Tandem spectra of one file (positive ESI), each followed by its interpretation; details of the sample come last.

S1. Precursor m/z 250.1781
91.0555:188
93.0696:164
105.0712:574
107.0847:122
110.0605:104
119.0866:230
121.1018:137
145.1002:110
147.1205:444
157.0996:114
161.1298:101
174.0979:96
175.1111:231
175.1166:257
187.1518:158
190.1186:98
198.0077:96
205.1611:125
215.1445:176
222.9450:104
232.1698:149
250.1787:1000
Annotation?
Tentative composition C13H25NNaO2+. Another ion of the same compound would help confirm this. Elutes at 495 s.

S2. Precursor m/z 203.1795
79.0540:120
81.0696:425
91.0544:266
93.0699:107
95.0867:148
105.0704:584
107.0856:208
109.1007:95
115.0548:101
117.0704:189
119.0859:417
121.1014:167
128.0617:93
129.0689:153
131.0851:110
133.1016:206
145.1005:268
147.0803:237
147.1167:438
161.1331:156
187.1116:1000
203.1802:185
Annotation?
Main product ions: 147.1167 C11H15+, 145.1005 C11H13+, 119.0859 C9H11+, 105.0704 C8H9+, 91.0544 C7H7+, 81.0696 C6H9+. The ion is C15H23+. Elutes at 505 s.

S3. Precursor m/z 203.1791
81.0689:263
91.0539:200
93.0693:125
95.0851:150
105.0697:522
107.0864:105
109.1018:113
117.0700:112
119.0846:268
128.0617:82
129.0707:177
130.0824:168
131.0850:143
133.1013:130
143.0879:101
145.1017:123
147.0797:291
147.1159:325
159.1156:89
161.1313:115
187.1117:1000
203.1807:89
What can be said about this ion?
Main product ions: 147.1159 C11H15+, 119.0846 C9H11+, 105.0697 C8H9+, 81.0689 C6H9+. The ion is C15H23+. Elutes at 501 s.

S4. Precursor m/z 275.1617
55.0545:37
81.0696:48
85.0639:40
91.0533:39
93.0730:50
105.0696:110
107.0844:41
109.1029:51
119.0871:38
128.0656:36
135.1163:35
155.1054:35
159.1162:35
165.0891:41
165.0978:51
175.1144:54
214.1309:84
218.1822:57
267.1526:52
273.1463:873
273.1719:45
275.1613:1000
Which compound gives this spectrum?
Tentative composition C15H24NaO3+. This scan alone may not settle the call. Elutes at 496 s.

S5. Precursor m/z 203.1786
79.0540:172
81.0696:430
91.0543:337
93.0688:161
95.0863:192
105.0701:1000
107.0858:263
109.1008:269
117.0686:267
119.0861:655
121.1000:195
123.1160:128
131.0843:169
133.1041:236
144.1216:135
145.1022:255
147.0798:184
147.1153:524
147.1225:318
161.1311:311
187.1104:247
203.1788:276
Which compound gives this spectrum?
The ion is C15H23+. This scan alone may not settle the call. Elutes at 509 s.

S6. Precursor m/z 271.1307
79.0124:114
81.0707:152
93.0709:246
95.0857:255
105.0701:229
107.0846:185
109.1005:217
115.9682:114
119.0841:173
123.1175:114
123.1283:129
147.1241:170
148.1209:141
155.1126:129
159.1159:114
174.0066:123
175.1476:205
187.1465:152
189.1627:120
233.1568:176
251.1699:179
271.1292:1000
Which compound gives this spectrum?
Tentative composition C15H20NaO3+. This scan alone may not settle the call. Elutes at 502 s.

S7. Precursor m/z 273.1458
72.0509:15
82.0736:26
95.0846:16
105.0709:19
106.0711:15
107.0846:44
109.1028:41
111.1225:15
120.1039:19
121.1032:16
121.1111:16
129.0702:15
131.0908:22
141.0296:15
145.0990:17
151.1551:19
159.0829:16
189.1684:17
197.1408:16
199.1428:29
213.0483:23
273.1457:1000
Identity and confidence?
The ion is C15H22NaO3+. Another ion of the same compound would help confirm this. Elutes at 498 s.

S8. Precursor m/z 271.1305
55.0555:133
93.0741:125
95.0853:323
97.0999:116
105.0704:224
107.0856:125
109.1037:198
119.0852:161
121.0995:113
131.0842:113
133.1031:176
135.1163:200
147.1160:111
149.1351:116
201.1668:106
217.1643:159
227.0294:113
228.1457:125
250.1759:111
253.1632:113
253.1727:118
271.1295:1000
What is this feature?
Tentative composition C15H20NaO3+. This scan alone may not settle the call. Elutes at 503 s.

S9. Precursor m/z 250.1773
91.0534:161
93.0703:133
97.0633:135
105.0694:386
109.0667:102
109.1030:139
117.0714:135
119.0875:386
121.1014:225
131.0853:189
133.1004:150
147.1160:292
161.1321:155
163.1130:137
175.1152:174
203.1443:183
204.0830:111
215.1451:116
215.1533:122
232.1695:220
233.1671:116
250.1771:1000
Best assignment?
The ion is C13H25NNaO2+. Another ion of the same compound would help confirm this. Elutes at 494 s.

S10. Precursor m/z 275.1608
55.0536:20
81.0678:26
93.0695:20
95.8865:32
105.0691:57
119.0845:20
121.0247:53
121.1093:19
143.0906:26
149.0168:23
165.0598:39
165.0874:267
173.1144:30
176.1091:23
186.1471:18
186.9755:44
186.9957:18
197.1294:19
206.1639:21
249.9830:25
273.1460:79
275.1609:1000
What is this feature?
Tentative composition C15H24NaO3+. This scan alone may not settle the call. Elutes at 492 s.

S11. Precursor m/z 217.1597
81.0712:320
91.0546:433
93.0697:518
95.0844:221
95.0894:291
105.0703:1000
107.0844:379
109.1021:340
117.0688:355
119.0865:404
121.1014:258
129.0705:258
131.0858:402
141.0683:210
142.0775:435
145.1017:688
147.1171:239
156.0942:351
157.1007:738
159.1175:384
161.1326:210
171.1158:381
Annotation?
Small ions: 157.1007 C12H13+, 131.0858 C10H11+, 105.0703 C8H9+, 93.0697 C7H9+, 91.0546 C7H7+. Often a marker: 91.0546 (benzyl or tropylium); isomers are possible. Elutes at 512 s.

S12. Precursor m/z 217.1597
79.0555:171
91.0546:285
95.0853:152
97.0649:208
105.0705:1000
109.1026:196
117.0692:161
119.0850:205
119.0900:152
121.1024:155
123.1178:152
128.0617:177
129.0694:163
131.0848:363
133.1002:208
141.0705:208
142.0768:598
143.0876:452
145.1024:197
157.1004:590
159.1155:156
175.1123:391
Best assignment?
Neutral losses: C3H6 to 175.1123. Small ions: 131.0848 C10H11+, 129.0694 C10H9+, 119.0850 C9H11+, 97.0649 C6H9O+, 91.0546 C7H7+. Often a marker: 91.0546 (benzyl or tropylium); isomers are possible. Elutes at 497 s.

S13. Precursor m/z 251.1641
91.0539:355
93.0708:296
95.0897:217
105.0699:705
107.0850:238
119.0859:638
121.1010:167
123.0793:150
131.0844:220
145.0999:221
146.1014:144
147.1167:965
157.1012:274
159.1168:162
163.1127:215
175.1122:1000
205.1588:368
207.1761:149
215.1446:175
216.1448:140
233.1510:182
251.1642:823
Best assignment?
C15H23O3+; most likely C15H22O3 as [M+H]+. No structure assigned. Elutes at 500 s.

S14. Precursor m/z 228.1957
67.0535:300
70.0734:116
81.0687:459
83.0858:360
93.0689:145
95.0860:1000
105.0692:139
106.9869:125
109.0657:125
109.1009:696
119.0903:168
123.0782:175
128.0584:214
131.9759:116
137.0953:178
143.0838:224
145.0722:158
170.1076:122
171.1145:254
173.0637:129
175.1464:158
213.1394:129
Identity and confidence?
Assigned ions: 109.1009 C8H13+, 95.0860 C7H11+, 83.0858 C6H11+. Tentative composition C13H26NO2+. Elutes at 506 s.

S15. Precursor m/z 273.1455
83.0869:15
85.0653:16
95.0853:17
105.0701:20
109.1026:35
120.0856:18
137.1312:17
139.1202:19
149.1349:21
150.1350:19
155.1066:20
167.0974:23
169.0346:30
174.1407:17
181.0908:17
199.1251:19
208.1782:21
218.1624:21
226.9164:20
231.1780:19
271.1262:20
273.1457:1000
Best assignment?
The ion is C15H22NaO3+. Another ion of the same compound would help confirm this. Elutes at 499 s.

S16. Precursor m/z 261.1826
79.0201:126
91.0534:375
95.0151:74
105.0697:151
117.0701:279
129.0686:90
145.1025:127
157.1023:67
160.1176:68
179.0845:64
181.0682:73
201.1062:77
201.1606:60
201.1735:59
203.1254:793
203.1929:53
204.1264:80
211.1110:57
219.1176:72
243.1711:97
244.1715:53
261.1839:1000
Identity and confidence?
No annotation. Elutes at 509 s.

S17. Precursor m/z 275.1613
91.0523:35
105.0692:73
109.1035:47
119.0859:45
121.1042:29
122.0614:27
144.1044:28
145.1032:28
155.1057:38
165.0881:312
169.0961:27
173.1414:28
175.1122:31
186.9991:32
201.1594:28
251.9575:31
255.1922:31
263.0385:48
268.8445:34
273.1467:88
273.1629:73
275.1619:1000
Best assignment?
Assigned ions: 165.0881 C8H14NaO2+, 105.0692 C8H9+. Tentative composition C15H24NaO3+. Elutes at 493 s.

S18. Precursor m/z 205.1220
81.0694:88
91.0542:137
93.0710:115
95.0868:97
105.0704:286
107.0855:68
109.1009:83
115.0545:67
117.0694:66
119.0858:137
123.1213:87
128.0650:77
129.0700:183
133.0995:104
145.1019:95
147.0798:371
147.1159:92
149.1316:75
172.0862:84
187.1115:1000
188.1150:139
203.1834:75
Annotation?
C13H17O2+; most likely C13H16O2 as [M+H]+. No structure assigned. Elutes at 504 s.

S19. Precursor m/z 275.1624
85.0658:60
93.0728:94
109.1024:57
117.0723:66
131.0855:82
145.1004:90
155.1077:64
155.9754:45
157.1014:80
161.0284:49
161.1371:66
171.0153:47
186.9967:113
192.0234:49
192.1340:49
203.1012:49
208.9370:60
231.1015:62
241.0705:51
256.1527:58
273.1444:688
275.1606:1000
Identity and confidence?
Small ions: 157.1014 C12H13+, 131.0855 C10H11+. Elutes at 502 s.

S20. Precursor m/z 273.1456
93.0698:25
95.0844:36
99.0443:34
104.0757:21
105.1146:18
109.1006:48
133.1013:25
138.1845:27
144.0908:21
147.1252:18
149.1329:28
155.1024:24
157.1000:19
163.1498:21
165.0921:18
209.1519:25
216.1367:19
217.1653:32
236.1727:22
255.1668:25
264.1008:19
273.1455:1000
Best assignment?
Tentative composition C15H22NaO3+. Elutes at 497 s.

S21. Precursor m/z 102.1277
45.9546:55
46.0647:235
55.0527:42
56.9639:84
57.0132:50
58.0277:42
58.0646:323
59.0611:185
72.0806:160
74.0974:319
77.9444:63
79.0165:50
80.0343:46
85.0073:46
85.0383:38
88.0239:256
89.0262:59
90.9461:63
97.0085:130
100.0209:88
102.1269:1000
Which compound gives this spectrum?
The ion is C6H16N+. This scan alone may not settle the call. Elutes at 494 s.

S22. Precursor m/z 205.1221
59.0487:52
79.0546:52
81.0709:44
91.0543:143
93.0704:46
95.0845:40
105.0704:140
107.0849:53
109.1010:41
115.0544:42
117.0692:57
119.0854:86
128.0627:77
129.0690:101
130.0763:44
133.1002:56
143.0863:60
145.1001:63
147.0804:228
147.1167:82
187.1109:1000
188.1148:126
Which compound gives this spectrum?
C13H17O2+; most likely C13H16O2 as [M+H]+. No structure assigned. Elutes at 503 s.

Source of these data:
Organism or sample type: Dictyotales
Acquired on: UHPLC-ESI-MS qTof
Preparation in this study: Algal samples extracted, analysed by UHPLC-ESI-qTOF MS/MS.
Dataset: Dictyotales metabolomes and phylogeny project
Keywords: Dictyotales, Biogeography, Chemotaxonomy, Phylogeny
